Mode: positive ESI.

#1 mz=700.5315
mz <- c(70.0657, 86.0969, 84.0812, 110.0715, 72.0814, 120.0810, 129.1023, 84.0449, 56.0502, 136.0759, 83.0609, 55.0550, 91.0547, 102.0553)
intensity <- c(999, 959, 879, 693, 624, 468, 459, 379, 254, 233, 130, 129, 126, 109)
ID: Low-mass fragments fit 86.0969 C5H12N+, 84.0812 C5H10N+, 70.0657 C4H8N+. Formula: undetermined. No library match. RT = 156 s

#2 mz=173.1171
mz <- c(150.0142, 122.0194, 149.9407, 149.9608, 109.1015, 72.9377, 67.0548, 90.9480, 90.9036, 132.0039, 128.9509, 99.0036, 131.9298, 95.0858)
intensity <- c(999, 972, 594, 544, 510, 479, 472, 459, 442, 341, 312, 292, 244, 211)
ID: Precursor loses CH2O2 + H2O to 109.1015. Low-mass fragments fit 109.1015 C8H13+, 95.0858 C7H11+, 67.0548 C5H7+. Formula: undetermined. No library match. RT = 44 s

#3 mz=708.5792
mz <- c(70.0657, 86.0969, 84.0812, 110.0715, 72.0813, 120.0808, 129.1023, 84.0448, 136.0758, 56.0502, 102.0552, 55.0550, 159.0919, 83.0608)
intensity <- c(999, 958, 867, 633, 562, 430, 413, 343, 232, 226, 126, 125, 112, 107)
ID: Low-mass fragments fit 86.0969 C5H12N+, 84.0812 C5H10N+, 70.0657 C4H8N+. Formula: undetermined. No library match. RT = 162 s

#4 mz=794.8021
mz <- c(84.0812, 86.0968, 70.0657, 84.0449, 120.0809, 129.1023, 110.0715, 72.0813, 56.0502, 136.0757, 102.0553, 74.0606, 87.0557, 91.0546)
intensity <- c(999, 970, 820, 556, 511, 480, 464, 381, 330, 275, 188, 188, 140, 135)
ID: Low-mass fragments fit 86.0968 C5H12N+, 84.0812 C5H10N+, 70.0657 C4H8N+. Formula: undetermined. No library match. RT = 145 s

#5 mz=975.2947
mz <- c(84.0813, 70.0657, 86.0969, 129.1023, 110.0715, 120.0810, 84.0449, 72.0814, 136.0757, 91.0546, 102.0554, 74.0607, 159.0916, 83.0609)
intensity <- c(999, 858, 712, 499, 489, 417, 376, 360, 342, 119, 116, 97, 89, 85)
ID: Low-mass fragments fit 86.0969 C5H12N+, 84.0813 C5H10N+, 70.0657 C4H8N+. Formula: undetermined. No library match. RT = 147 s

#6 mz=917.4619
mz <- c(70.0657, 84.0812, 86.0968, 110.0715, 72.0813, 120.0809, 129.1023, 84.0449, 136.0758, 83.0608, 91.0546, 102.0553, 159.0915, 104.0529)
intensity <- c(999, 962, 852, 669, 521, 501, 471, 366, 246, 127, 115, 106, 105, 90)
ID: Low-mass fragments fit 86.0968 C5H12N+, 84.0812 C5H10N+, 70.0657 C4H8N+. Formula: undetermined. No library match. RT = 151 s

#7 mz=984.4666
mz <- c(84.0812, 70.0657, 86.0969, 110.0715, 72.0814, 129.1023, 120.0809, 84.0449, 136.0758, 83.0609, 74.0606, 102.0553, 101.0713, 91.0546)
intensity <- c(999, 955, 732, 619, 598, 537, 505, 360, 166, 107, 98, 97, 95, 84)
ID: Low-mass fragments fit 86.0969 C5H12N+, 84.0812 C5H10N+, 70.0657 C4H8N+. Formula: undetermined. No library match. RT = 152 s

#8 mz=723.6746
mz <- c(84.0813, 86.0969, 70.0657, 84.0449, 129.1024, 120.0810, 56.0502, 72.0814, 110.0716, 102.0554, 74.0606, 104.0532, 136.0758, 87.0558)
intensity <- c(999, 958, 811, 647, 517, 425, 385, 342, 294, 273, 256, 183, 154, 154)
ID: Low-mass fragments fit 86.0969 C5H12N+, 84.0813 C5H10N+, 70.0657 C4H8N+. Ranked ion formulas (unconfirmed): C48H87N2O2+, score 0.74. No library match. RT = 143 s

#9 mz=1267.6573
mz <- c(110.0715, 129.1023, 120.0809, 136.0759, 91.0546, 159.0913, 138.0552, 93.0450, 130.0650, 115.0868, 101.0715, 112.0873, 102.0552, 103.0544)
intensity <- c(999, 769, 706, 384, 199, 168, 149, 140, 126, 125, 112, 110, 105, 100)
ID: Low-mass fragments fit 120.0809 C8H10N+, 110.0715 C5H8N3+, 91.0546 C7H7+. Formula: undetermined. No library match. RT = 154 s

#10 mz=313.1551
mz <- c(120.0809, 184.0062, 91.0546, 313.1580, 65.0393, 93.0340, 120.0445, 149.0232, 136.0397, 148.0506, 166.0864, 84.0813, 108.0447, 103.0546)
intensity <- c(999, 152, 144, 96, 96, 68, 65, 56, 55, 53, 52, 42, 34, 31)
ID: [M+H]+ of C18H20N2O3; probably Phe-Phe, NC(Cc1ccccc1)C(=O)NC(Cc1ccccc1)C(=O)O or a near isomer. Likely class: Carboxylic acids and derivatives. Confidence 0.88. RT = 140 s.
Candidates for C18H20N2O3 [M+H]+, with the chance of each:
- 0.88 Phe-Phe, NC(Cc1ccccc1)C(=O)NC(Cc1ccccc1)C(=O)O
- 0.12 none of these

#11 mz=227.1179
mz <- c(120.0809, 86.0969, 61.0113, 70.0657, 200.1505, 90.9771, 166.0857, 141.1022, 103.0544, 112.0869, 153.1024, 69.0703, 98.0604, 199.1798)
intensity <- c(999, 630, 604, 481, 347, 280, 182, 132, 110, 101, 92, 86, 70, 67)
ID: Low-mass fragments fit 120.0809 C8H10N+, 86.0969 C5H12N+, 70.0657 C4H8N+. Formula: undetermined. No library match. RT = 131 s

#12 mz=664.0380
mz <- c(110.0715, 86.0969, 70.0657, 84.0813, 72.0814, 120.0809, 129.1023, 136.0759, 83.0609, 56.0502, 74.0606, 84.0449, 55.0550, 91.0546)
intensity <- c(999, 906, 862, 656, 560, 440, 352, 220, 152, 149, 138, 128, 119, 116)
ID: Low-mass fragments fit 110.0715 C5H8N3+, 86.0969 C5H12N+, 70.0657 C4H8N+. Formula: undetermined. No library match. RT = 158 s

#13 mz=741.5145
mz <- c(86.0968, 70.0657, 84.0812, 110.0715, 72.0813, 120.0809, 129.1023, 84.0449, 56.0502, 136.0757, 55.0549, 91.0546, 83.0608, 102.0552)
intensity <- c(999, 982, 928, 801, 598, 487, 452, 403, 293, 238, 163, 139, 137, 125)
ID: Low-mass fragments fit 86.0968 C5H12N+, 84.0812 C5H10N+, 70.0657 C4H8N+. Formula: undetermined. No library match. RT = 161 s

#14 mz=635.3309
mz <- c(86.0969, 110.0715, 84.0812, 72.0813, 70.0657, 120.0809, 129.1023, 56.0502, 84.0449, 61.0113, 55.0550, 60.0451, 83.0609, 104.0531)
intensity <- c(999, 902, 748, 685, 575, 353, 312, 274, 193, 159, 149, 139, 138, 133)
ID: Low-mass fragments fit 110.0715 C5H8N3+, 86.0969 C5H12N+, 84.0812 C5H10N+. Formula: undetermined. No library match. RT = 153 s

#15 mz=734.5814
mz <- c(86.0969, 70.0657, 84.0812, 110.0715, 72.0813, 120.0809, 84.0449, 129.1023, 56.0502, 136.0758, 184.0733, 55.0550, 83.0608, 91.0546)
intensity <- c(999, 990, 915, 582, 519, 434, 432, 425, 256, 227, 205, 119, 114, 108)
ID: Low-mass fragments fit 86.0969 C5H12N+, 84.0812 C5H10N+, 70.0657 C4H8N+. Formula: undetermined. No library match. RT = 156 s

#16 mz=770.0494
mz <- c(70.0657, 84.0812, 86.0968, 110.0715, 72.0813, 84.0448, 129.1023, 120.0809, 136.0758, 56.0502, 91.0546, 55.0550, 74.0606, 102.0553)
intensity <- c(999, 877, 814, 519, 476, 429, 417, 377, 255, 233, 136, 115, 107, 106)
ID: Low-mass fragments fit 86.0968 C5H12N+, 84.0812 C5H10N+, 70.0657 C4H8N+. Formula: undetermined. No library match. RT = 147 s

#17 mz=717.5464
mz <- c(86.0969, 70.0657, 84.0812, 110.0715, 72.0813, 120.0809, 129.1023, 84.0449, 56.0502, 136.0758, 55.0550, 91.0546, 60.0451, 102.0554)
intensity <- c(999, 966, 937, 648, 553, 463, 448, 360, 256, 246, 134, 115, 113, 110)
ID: Low-mass fragments fit 86.0969 C5H12N+, 84.0812 C5H10N+, 70.0657 C4H8N+. Ranked ion formulas (unconfirmed): C36H73N6O8+, score 0.29. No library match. RT = 154 s

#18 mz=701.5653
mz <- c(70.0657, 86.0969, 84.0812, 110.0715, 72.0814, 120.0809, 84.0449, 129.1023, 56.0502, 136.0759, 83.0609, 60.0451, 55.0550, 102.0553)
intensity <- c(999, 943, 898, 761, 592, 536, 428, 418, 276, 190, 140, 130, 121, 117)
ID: Low-mass fragments fit 86.0969 C5H12N+, 84.0812 C5H10N+, 70.0657 C4H8N+. Ranked ion formulas (unconfirmed): C39H77N2O8+, score 0.56. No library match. RT = 149 s

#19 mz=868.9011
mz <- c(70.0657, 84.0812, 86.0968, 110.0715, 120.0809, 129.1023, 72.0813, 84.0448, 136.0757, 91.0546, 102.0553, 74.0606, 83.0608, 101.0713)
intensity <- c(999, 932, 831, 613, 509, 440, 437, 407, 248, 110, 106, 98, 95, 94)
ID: Low-mass fragments fit 86.0968 C5H12N+, 84.0812 C5H10N+, 70.0657 C4H8N+. Formula: undetermined. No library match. RT = 148 s

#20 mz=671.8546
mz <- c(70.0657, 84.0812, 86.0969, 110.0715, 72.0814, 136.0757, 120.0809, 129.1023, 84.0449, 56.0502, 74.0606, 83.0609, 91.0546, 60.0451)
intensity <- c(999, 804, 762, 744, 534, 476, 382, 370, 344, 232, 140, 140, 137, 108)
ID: Low-mass fragments fit 86.0969 C5H12N+, 84.0812 C5H10N+, 70.0657 C4H8N+. Formula: undetermined. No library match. RT = 145 s

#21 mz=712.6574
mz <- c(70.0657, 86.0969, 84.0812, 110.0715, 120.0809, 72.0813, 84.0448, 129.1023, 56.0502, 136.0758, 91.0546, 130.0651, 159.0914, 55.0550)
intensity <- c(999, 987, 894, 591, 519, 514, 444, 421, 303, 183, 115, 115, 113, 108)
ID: Low-mass fragments fit 86.0969 C5H12N+, 84.0812 C5H10N+, 70.0657 C4H8N+. Formula: undetermined. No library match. RT = 152 s

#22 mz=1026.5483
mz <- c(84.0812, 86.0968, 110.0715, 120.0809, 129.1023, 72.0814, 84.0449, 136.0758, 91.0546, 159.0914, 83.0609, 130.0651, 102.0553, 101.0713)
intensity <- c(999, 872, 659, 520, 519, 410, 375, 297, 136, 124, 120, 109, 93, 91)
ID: Low-mass fragments fit 110.0715 C5H8N3+, 86.0968 C5H12N+, 84.0812 C5H10N+. Formula: undetermined. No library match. RT = 151 s

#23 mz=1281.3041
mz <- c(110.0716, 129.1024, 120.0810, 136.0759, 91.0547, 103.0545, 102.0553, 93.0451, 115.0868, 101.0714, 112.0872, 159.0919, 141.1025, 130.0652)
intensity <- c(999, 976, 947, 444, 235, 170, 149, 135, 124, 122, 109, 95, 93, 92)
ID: Low-mass fragments fit 120.0810 C8H10N+, 110.0716 C5H8N3+, 91.0547 C7H7+. Formula: undetermined. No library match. RT = 147 s

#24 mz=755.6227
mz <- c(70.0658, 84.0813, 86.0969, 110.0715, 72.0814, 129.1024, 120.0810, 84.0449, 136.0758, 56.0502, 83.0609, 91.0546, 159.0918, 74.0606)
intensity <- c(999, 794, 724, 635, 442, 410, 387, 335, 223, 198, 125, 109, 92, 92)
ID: Low-mass fragments fit 86.0969 C5H12N+, 84.0813 C5H10N+, 70.0658 C4H8N+. Ranked ion formulas (unconfirmed): C42H83N4O7+, score 0.09. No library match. RT = 147 s

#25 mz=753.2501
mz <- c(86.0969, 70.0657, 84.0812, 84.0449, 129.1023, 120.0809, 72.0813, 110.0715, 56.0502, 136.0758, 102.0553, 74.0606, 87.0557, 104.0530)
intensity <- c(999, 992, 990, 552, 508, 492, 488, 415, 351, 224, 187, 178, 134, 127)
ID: Low-mass fragments fit 86.0969 C5H12N+, 84.0812 C5H10N+, 70.0657 C4H8N+. Formula: undetermined. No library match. RT = 149 s

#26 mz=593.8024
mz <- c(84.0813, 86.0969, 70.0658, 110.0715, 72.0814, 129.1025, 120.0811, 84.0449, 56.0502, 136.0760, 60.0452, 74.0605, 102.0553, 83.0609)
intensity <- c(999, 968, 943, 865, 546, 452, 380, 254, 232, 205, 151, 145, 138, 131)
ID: Low-mass fragments fit 86.0969 C5H12N+, 84.0813 C5H10N+, 70.0658 C4H8N+. Formula: undetermined. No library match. RT = 146 s

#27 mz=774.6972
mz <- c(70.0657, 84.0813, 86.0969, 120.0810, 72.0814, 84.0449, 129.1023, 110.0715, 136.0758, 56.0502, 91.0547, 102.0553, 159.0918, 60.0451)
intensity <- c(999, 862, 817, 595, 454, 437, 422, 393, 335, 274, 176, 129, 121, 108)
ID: Low-mass fragments fit 86.0969 C5H12N+, 84.0813 C5H10N+, 70.0657 C4H8N+. Formula: undetermined. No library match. RT = 145 s

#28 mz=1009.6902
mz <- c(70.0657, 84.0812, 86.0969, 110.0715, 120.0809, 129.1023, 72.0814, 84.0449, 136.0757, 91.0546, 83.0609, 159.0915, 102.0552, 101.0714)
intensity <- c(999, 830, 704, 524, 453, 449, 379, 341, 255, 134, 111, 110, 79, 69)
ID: Low-mass fragments fit 86.0969 C5H12N+, 84.0812 C5H10N+, 70.0657 C4H8N+. Formula: undetermined. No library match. RT = 155 s

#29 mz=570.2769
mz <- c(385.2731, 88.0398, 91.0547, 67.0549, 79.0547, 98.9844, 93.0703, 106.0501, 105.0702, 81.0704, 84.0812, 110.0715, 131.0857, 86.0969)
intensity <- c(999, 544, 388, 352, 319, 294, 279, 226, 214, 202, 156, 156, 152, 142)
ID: Composition C28H45NO9P+; not identified further. Likely class: Glycerophospholipids. Confidence 1.00. RT = 158 s

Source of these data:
Instrument: Q Exactive Plus
This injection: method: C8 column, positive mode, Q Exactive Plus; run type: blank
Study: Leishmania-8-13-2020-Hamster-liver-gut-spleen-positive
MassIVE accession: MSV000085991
